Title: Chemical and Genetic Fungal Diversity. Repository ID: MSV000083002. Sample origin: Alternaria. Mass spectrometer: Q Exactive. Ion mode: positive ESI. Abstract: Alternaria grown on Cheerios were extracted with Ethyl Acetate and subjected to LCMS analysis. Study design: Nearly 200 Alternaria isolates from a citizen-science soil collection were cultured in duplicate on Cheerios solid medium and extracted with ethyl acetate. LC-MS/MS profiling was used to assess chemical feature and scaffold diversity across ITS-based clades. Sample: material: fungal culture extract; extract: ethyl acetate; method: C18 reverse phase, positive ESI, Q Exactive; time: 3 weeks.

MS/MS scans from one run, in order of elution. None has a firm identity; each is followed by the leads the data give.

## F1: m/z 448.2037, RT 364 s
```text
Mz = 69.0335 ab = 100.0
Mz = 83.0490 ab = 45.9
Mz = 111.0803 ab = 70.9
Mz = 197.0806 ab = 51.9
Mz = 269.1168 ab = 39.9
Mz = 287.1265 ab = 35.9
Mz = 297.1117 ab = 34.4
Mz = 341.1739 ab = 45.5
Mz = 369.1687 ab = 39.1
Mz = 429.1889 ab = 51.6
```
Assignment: Candidate ion formulas, none certain: C20H31N3NaO7+, score 0.09. Low-mass fragments fit 111.0803 C7H11O+, 83.0490 C5H7O+, 69.0335 C4H5O+.

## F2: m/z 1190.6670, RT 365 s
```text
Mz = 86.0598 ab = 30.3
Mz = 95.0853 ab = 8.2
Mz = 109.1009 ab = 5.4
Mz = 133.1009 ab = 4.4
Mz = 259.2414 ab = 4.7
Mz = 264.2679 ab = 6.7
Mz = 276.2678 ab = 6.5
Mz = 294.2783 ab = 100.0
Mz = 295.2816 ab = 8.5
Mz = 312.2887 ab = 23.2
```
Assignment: Low-mass fragments fit 109.1009 C8H13+, 95.0853 C7H11+, 86.0598 C4H8NO+.

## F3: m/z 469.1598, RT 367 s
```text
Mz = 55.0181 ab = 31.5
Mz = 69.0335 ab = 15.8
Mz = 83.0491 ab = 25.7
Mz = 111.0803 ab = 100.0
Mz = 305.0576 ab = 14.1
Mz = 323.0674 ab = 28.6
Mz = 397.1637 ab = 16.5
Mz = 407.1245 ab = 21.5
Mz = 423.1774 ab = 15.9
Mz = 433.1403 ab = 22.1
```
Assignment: Neutral losses: 2 H2O to 433.1403. Low-mass fragments fit 111.0803 C7H11O+, 83.0491 C5H7O+, 69.0335 C4H5O+, 55.0181 C3H3O+.

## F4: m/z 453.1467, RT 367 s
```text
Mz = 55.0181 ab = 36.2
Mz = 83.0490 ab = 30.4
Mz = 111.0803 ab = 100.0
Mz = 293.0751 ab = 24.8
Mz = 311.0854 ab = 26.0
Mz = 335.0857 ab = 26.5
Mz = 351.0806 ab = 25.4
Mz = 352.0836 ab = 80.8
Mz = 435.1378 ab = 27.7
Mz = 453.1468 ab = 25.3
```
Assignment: Low-mass fragments fit 111.0803 C7H11O+, 83.0490 C5H7O+, 55.0181 C3H3O+.

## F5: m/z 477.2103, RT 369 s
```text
Mz = 55.0181 ab = 21.1 ion = C3H3O+
Mz = 111.0803 ab = 56.7 ion = C7H11O+
Mz = 327.1225 ab = 13.5 ion = C19H19O5+ loss of C6H14O4
Mz = 337.2729 ab = 11.0
Mz = 345.0953 ab = 11.9 ion = C18H17O7+ loss of C7H16O2
Mz = 377.0959 ab = 44.1
Mz = 401.1586 ab = 100.0 ion = C22H25O7+ loss of C3H8O2
Mz = 402.1618 ab = 15.7
Mz = 445.1850 ab = 60.5 ion = C24H29O8+ loss of CH4O
Mz = 446.1884 ab = 11.2
```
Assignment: Ion C25H33O9+, likely [M+H]+ of C25H32O9; structure open.

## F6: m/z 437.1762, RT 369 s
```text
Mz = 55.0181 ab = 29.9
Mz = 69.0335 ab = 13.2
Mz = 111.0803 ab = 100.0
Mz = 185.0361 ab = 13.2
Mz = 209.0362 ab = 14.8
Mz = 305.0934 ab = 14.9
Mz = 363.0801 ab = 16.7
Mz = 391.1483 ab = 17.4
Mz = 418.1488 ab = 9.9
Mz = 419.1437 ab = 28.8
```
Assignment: Low-mass fragments fit 111.0803 C7H11O+, 69.0335 C4H5O+, 55.0181 C3H3O+.

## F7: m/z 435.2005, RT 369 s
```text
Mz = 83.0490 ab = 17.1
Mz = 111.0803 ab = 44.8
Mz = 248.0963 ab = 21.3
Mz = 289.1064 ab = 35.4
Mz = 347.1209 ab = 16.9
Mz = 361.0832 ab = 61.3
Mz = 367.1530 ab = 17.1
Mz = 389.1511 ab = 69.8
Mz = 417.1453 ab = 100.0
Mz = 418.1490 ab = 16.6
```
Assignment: Low-mass fragments fit 111.0803 C7H11O+, 83.0490 C5H7O+.

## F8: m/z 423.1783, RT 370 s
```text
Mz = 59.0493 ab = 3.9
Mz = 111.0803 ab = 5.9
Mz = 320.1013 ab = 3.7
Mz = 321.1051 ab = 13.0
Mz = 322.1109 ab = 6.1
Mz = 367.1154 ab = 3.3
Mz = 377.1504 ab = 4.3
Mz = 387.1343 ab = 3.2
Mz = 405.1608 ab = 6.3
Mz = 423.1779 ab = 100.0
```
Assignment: Best ion formula, uncertain: C25H27O6+. A better scan would help confirm this.

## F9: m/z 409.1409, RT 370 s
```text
Mz = 55.0181 ab = 19.7 ion = C3H3O+
Mz = 111.0803 ab = 47.5 ion = C7H11O+
Mz = 175.1478 ab = 14.7 ion = C13H19+
Mz = 206.1536 ab = 16.2
Mz = 291.1140 ab = 30.9 ion = C18H20KO+ loss of C4H6O4
Mz = 313.1427 ab = 14.1 ion = C19H21O4+ loss of C3H5KO
Mz = 314.1507 ab = 34.6 ion = C19H22O4+•
Mz = 319.1453 ab = 31.1 ion = C20H24KO+ loss of C2H2O4
Mz = 347.1403 ab = 87.2 ion = C21H24KO2+ loss of CH2O3
Mz = 349.1193 ab = 100.0 ion = C20H22KO3+ loss of C2H4O2
```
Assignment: Best ion formula, uncertain: C22H26KO5+. Another ion of the same compound would help confirm this.

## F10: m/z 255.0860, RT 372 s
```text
Mz = 121.0646 ab = 4.0
Mz = 149.0596 ab = 5.1 ion = C9H9O2+ loss of C3H6O4
Mz = 191.0700 ab = 8.6 ion = C11H11O3+ loss of CH2O2 + H2O
Mz = 199.0387 ab = 10.3
Mz = 219.0648 ab = 100.0 ion = C12H11O4+ loss of 2 H2O
Mz = 220.0683 ab = 6.6
Mz = 226.0621 ab = 4.5
Mz = 227.0696 ab = 3.6
Mz = 227.1063 ab = 5.5
Mz = 237.0739 ab = 12.0
```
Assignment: Ion C12H15O6+, likely [M+H]+ of C12H14O6; structure open.

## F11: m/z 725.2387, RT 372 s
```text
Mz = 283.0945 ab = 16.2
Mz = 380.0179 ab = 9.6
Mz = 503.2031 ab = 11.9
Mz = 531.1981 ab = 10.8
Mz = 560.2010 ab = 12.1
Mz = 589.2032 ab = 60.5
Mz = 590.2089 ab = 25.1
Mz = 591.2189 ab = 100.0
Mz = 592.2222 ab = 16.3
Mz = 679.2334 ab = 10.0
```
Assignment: Candidate ion formulas, none certain: C45H33N4O6+, score 0.12.

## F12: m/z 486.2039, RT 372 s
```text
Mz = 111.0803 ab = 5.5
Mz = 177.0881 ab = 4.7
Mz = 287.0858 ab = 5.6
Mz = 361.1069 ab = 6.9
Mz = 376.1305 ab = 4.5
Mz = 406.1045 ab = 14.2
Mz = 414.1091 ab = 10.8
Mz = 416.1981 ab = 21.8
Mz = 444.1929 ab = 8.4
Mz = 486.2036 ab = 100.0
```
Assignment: Neutral losses: C2H2O to 444.1929. Low-mass fragments fit 111.0803 C7H11O+.

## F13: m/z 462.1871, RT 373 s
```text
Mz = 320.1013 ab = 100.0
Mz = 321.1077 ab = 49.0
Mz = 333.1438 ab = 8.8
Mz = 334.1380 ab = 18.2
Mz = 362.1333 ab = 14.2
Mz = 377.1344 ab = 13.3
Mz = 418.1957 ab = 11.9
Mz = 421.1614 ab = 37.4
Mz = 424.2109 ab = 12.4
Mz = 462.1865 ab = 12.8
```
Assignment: Candidate ion formulas, none certain: C22H28N3O8+, score 0.32.

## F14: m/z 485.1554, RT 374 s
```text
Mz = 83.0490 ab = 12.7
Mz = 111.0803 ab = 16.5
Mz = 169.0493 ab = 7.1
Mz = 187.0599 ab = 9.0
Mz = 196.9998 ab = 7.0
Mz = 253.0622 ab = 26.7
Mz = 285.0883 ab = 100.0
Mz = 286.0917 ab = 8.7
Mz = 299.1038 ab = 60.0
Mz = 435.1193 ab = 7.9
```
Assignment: Low-mass fragments fit 111.0803 C7H11O+, 83.0490 C5H7O+.

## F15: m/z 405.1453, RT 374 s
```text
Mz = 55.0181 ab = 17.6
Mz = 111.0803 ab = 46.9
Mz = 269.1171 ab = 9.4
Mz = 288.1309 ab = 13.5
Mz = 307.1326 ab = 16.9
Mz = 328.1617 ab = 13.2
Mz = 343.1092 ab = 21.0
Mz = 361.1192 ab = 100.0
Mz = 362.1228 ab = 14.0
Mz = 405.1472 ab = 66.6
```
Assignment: Candidate ion formulas, none certain: C21H26O6P+, score 0.14. Low-mass fragments fit 111.0803 C7H11O+, 55.0181 C3H3O+.

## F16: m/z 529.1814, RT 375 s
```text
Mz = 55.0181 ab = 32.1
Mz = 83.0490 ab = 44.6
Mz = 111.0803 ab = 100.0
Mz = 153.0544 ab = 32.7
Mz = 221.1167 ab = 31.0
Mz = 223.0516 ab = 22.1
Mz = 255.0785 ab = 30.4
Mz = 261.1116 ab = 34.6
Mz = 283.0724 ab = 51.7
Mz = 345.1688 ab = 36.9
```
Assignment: Candidate ion formulas, none certain: C29H30NaO8+, score 0.23. Low-mass fragments fit 153.0544 C8H9O3+, 111.0803 C7H11O+, 83.0490 C5H7O+, 55.0181 C3H3O+.

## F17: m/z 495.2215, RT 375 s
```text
Mz = 55.0181 ab = 14.3 ion = C3H3O+
Mz = 83.0490 ab = 24.1 ion = C5H7O+
Mz = 111.0803 ab = 47.0 ion = C7H11O+
Mz = 236.1489 ab = 14.9
Mz = 257.1168 ab = 13.9 ion = C16H17O3+
Mz = 271.1319 ab = 13.6 ion = C17H19O3+
Mz = 301.1423 ab = 18.7 ion = C18H21O4+ loss of C7H14O6
Mz = 383.1850 ab = 13.7 ion = C23H27O5+ loss of C2H8O5
Mz = 477.2112 ab = 100.0 ion = C25H33O9+ loss of H2O
Mz = 478.2146 ab = 17.4
```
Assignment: Ion C25H35O10+, likely [M+H]+ of C25H34O10; structure open.

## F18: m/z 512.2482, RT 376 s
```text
Mz = 55.0181 ab = 7.7 ion = C3H3O+
Mz = 69.0335 ab = 32.3 ion = C4H5O+
Mz = 83.0490 ab = 11.1 ion = C5H7O+
Mz = 87.0440 ab = 6.9 ion = C4H7O2+
Mz = 111.0803 ab = 20.7 ion = C7H11O+
Mz = 289.1428 ab = 7.1 ion = C17H21O4+
Mz = 301.1427 ab = 10.5 ion = C18H21O4+
Mz = 383.1866 ab = 7.6
Mz = 477.2110 ab = 100.0 ion = C25H33O9+ loss of H2O + NH3
Mz = 478.2145 ab = 15.1
```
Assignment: Ion C25H38NO10+, likely [M+NH4]+ of C25H34O10; structure open.

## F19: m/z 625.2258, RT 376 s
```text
Mz = 69.0699 ab = 22.1 ion = C5H9+
Mz = 139.0752 ab = 42.3 ion = C8H11O2+
Mz = 209.1534 ab = 100.0 ion = C13H21O2+
Mz = 349.1068 ab = 18.4 ion = C21H17O5+
Mz = 363.1222 ab = 35.8 ion = C22H19O5+
Mz = 391.1163 ab = 22.1 ion = C23H19O6+
Mz = 409.1278 ab = 27.1 ion = C23H21O7+
Mz = 459.1793 ab = 17.6 ion = C28H27O6+ loss of C5H10O6
Mz = 477.1901 ab = 20.5 ion = C28H29O7+ loss of C5H8O5
Mz = 505.1855 ab = 23.3 ion = C29H29O8+ loss of C4H8O4
```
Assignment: Ion C33H37O12+, likely [M+H]+ of C33H36O12; structure open.

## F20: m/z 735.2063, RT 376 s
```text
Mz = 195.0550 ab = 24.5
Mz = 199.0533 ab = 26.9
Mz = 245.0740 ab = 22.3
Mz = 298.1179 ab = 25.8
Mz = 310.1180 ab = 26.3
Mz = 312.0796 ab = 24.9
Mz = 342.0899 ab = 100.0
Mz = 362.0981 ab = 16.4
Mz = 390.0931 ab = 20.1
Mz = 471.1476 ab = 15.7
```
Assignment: No confident match or formula.

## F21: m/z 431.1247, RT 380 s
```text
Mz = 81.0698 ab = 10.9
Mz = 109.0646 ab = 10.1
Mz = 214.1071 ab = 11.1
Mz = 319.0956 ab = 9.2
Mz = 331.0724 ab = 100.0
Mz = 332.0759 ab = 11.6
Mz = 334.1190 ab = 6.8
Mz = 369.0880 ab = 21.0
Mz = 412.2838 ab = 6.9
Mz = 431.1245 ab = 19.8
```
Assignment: Candidate ion formulas, none certain: C21H20FN2O7+, score 0.10. Low-mass fragments fit 109.0646 C7H9O+, 81.0698 C6H9+.

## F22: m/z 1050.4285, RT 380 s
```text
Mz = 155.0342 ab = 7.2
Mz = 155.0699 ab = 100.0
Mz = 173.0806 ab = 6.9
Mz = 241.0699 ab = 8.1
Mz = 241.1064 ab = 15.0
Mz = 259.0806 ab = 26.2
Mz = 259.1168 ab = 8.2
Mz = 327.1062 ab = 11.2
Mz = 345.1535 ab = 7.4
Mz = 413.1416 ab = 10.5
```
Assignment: Low-mass fragments fit 155.0699 C8H11O3+, 155.0342 C7H7O4+.

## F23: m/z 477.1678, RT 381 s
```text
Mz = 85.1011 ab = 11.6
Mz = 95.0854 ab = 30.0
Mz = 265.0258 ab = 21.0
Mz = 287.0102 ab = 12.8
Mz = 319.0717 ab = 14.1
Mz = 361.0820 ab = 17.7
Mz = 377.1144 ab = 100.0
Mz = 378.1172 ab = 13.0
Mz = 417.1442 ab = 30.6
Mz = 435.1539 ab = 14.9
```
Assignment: Low-mass fragments fit 95.0854 C7H11+, 85.1011 C6H13+.

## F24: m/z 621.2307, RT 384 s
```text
Mz = 361.1428 ab = 88.6 ion = C23H21O4+
Mz = 389.1001 ab = 77.1 ion = C23H17O6+
Mz = 389.1385 ab = 63.3 ion = C24H21O5+
Mz = 407.1114 ab = 71.8 ion = C23H19O7+
Mz = 445.1613 ab = 100.0
Mz = 449.1224 ab = 55.6 ion = C25H21O8+ loss of C9H16O3
Mz = 473.1948 ab = 85.6 ion = C29H29O6+ loss of C5H8O5
Mz = 501.1902 ab = 67.6 ion = C30H29O7+ loss of C4H8O4
Mz = 519.2004 ab = 56.2 ion = C30H31O8+ loss of C4H6O3
Mz = 561.2103 ab = 58.7 ion = C32H33O9+ loss of C2H4O2
```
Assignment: Ion C34H37O11+, likely [M+H]+ of C34H36O11; structure open.

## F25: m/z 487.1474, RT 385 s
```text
Mz = 221.1169 ab = 17.1 ion = C13H17O3+
Mz = 287.0851 ab = 14.1
Mz = 297.1114 ab = 12.8 ion = C18H17O4+ loss of C6H12ClNaO3
Mz = 301.1012 ab = 8.0
Mz = 323.0907 ab = 10.6
Mz = 363.0829 ab = 8.1
Mz = 429.1898 ab = 47.4 ion = C24H29O7+ loss of ClNa
Mz = 451.1720 ab = 100.0 ion = C24H28NaO7+ loss of HCl
Mz = 452.1753 ab = 15.1
Mz = 487.1505 ab = 13.2 ion = C24H29ClNaO7+ (precursor)
```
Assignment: Ion C24H29ClNaO7+, likely [M+Na]+ of C24H29ClO7; structure open. Another ion of the same compound would help confirm this.

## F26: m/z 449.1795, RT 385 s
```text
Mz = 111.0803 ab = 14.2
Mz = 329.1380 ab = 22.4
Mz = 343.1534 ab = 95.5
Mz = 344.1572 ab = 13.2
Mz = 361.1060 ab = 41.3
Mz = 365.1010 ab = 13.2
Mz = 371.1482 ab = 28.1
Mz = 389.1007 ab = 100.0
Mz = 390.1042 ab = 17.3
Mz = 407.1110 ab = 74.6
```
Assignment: Ion C23H29O9+, likely [M+H]+ of C23H28O9; structure open.

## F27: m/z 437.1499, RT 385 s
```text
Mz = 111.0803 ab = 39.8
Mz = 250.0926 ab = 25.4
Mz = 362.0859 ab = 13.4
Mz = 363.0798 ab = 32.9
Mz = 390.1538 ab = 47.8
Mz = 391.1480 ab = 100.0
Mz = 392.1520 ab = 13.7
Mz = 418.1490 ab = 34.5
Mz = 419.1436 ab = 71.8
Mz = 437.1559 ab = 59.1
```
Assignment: Low-mass fragments fit 111.0803 C7H11O+.

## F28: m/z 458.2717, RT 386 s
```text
Mz = 81.0698 ab = 21.0 ion = C6H9+
Mz = 187.1479 ab = 6.4 ion = C14H19+
Mz = 190.1224 ab = 34.4 ion = C12H16NO+
Mz = 254.1206 ab = 25.5 ion = C13H20NO2S+
Mz = 376.2628 ab = 20.4 ion = C26H34NO+ loss of CH6O2S
Mz = 394.2733 ab = 26.4 ion = C26H36NO2+ loss of CH4OS
Mz = 414.0939 ab = 14.7
Mz = 427.1743 ab = 9.5
Mz = 440.2605 ab = 7.6 ion = C27H38NO2S+ loss of H2O
Mz = 458.2713 ab = 100.0 ion = C27H40NO3S+ (precursor)
```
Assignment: Best ion formula, uncertain: C27H40NO3S+.

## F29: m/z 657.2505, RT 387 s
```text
Mz = 69.0699 ab = 49.7 ion = C5H9+
Mz = 363.1223 ab = 44.7 ion = C22H19O5+
Mz = 377.1006 ab = 64.8 ion = C22H17O6+
Mz = 423.1413 ab = 43.5
Mz = 491.2059 ab = 53.6 ion = C29H31O7+ loss of C5H10O6
Mz = 501.1904 ab = 62.5
Mz = 519.2007 ab = 100.0 ion = C30H31O8+ loss of C4H10O5
Mz = 537.2112 ab = 88.1 ion = C30H33O9+ loss of C4H8O4
Mz = 579.2213 ab = 70.6 ion = C32H35O10+ loss of C2H6O3
Mz = 597.2320 ab = 53.2 ion = C32H37O11+ loss of C2H4O2
```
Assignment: Best ion formula, uncertain: C34H41O13+. Another ion of the same compound would help confirm this.

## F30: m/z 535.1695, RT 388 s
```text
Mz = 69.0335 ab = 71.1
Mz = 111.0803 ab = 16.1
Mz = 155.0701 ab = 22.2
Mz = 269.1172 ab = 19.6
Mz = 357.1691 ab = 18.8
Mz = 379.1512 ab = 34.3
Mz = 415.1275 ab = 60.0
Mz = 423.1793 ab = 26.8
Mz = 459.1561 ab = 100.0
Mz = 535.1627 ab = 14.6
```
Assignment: Low-mass fragments fit 155.0701 C8H11O3+, 111.0803 C7H11O+, 69.0335 C4H5O+.
